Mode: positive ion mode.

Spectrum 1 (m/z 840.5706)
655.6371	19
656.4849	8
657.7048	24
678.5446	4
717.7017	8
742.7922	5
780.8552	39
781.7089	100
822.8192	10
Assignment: Best ion formula, uncertain: C46H83NO10P+. A better scan would help confirm this. Observed at 60.5 min.

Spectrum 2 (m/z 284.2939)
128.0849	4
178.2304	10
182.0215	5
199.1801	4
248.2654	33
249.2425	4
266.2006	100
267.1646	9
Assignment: Best ion formula, uncertain: C18H38NO+. Observed at 60.5 min.

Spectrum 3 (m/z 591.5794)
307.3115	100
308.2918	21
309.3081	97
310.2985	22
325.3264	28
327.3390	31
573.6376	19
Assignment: Ion formula C38H75N2O2+; adduct and structure open. A better scan would help confirm this. Observed at 60.6 min.

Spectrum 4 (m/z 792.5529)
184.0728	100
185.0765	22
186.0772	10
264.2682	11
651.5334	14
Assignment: Best ion formula, uncertain: C45H79NO8P+. A better scan would help confirm this. Estimated probability 0.84. Observed at 60.6 min.
Fragment ions: 184.0728 C5H15NO4P+ | 264.2682 C18H34N+ | 651.5334 C43H71O4+ (loss of C2H8NO4P)

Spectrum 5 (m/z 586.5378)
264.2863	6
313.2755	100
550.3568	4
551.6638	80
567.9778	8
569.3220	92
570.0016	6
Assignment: Best ion formula, uncertain: C35H72NO5+. Much of the strong signal is not assigned to this ion. Observed at 60.6 min.

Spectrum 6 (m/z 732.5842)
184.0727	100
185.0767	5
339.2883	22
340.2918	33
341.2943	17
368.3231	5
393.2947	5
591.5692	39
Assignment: Best ion formula, uncertain: C41H83NO7P+. Estimated probability 0.81. Observed at 60.7 min.
Fragment ions: 184.0727 C5H15NO4P+ | 339.2883 C21H39O3+ | 591.5692 C39H75O3+ (loss of C2H8NO4P)

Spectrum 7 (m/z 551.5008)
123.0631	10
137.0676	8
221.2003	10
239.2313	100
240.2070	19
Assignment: Best ion formula, uncertain: C35H67O4+. Observed at 60.7 min.

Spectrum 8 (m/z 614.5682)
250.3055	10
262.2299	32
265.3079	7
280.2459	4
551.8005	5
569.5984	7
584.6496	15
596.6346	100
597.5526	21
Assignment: Best ion formula, uncertain: C37H76NO5+. A better scan would help confirm this. Observed at 60.7 min.

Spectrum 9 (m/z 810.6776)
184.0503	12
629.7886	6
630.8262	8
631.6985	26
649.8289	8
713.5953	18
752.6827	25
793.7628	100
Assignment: Best ion formula, uncertain: C48H92NO8+. A better scan would help confirm this. Much of the strong signal is not assigned to this ion. Observed at 60.8 min.

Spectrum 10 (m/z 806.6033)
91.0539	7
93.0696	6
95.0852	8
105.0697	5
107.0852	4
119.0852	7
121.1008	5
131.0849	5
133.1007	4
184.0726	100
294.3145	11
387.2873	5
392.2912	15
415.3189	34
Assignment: Best ion formula, uncertain: C47H85NO7P+. Estimated probability 0.69. Observed at 60.8 min.
Fragment ions: 91.0539 C7H7+ | 93.0696 C7H9+ | 95.0852 C7H11+ | 105.0697 C8H9+ | 107.0852 C8H11+ | 119.0852 C9H11+ | 121.1008 C9H13+ | 131.0849 C10H11+ | 133.1007 C10H13+ | 184.0726 C5H15NO4P+ | 294.3145 C20H40N+ | 387.2873 C25H39O3+ | 392.2912 C20H43NO4P+ | 415.3189 C27H43O3+

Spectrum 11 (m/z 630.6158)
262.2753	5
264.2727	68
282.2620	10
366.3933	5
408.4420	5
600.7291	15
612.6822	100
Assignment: Best ion formula, uncertain: C42H80NO2+. A better scan would help confirm this. Much of the strong signal is not assigned to this ion. Observed at 60.8 min.

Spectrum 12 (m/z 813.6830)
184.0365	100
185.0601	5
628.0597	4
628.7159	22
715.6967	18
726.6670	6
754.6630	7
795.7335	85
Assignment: Ion C47H94N2O6P+, likely [M+H]+ of C47H93N2O6P; structure open. A better scan would help confirm this. Estimated probability 0.75. Observed at 60.9 min.
Fragment ions: 184.0365 C4H11NO5P+ | 185.0601 C12H9O2+

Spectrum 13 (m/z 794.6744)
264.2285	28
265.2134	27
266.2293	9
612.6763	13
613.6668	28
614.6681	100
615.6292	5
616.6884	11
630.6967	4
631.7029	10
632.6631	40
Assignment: Best ion formula, uncertain: C48H90NO7+. The selected precursor is its M+2 isotope peak. Observed at 60.9 min.

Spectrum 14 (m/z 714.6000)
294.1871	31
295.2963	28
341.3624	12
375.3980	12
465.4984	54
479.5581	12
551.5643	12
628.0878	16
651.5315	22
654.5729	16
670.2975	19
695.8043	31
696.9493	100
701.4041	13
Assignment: Best ion formula, uncertain: C45H80NO5+. A better scan would help confirm this. Observed at 60.9 min.

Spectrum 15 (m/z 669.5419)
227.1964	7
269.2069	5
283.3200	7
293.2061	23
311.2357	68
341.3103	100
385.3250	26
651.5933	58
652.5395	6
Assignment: Best ion formula, uncertain: C43H73O5+. Much of the strong signal is not assigned to this ion. Observed at 60.9 min.

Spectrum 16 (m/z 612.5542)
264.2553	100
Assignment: Best ion formula, uncertain: C37H74NO5+. A better scan would help confirm this. Much of the strong signal is not assigned to this ion. Observed at 60.9 min.

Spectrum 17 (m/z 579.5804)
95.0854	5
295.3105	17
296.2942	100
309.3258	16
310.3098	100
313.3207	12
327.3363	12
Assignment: Likely N-[2-(heptadecanoylamino)ethyl]octadecanamide, CCCCCCCCCCCCCCCCCC(=O)NCCNC(=O)CCCCCCCCCCCCCCCC or a close isomer (C37H74N2O2, [M+H]+). Estimated probability 0.74. Observed at 60.9 min.
Fragment ions: 95.0854 C7H11+ | 295.3105 C19H39N2+ | 296.2942 C19H38NO+ | 309.3258 C20H41N2+ | 310.3098 C20H40NO+ | 313.3207 C19H41N2O+ | 327.3363 C20H43N2O+
Ranked candidates for C37H74N2O2 [M+H]+: 74% N-[2-(heptadecanoylamino)ethyl]octadecanamide, CCCCCCCCCCCCCCCCCC(=O)NCCNC(=O)CCCCCCCCCCCCCCCC | 26% none of these

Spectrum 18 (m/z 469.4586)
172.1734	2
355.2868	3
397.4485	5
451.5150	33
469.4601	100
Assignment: Best ion formula, uncertain: C30H61O3+. A better scan would help confirm this. Observed at 61.0 min.

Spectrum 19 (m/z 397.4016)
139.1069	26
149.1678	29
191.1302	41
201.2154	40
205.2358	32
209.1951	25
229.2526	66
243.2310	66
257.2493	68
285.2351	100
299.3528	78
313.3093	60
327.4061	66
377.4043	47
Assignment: Best ion formula, uncertain: C26H53O2+. A better scan would help confirm this. Much of the strong signal is not assigned to this ion. Observed at 61.0 min.

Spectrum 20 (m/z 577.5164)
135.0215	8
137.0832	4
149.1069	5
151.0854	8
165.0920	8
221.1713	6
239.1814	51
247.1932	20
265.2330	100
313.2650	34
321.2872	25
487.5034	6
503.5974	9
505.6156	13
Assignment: Ion formula C37H69O4+; adduct and structure open. A better scan would help confirm this. Observed at 61.0 min.

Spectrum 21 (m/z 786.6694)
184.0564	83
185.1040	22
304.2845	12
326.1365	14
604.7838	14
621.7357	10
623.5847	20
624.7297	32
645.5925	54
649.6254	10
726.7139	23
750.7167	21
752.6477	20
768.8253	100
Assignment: Best ion formula, uncertain: C46H90NO8+. The selected precursor is its M+2 isotope peak. Observed at 61.0 min.

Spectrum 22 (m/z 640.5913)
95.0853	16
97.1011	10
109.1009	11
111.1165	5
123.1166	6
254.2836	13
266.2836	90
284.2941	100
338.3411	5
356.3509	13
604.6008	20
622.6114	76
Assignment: Small ions: 123.1166 C9H15+, 111.1165 C8H15+, 109.1009 C8H13+, 97.1011 C7H13+, 95.0853 C7H11+. Observed at 61.1 min.

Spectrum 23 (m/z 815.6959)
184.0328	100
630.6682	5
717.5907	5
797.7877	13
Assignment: Best ion formula, uncertain: C47H96N2O6P+. A better scan would help confirm this. Observed at 61.1 min.

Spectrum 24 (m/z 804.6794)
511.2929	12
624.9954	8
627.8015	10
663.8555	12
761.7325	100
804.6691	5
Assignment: Best ion formula, uncertain: C46H95NO7P+. A better scan would help confirm this. Much of the strong signal is not assigned to this ion. Observed at 61.1 min.

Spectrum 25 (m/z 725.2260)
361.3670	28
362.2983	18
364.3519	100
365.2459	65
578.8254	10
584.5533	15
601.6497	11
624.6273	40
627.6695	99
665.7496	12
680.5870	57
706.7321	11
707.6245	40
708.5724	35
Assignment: Best ion formula, uncertain: C33H41O18+. Much of the strong signal is not assigned to this ion. Observed at 61.1 min.

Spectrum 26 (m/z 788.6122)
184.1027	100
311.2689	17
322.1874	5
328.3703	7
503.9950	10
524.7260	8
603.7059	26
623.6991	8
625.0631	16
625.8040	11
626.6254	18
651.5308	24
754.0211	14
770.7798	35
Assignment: Best ion formula, uncertain: C44H87NO8P+. A better scan would help confirm this. Observed at 61.2 min.

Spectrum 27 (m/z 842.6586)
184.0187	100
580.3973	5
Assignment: Ion formula C48H93NO8P+; adduct and structure open. A better scan would help confirm this. Much of the strong signal is not assigned to this ion. Observed at 61.3 min.

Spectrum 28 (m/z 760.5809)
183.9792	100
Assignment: Tentatively the lipid PC 34:1 (C42H82NO8P, [M+H]+). Estimated probability 0.55. Observed at 61.3 min.

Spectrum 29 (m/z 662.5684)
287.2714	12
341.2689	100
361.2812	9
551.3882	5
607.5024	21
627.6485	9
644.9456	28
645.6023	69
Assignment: Ion formula C41H76NO5+; adduct and structure open. A better scan would help confirm this. Observed at 61.3 min.

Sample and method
Source: Mus musculus
MS platform: LTQ Orbitrap Velos
Sample metadata: strain: C57BL/6J; material: brain cortex; method: LC-MS/MS lipidomics, positive mode, C18 150 mm; extract: MPLEx chloroform/methanol, lipid phase; treatment: mock (PBS); time: 4 days
Dataset: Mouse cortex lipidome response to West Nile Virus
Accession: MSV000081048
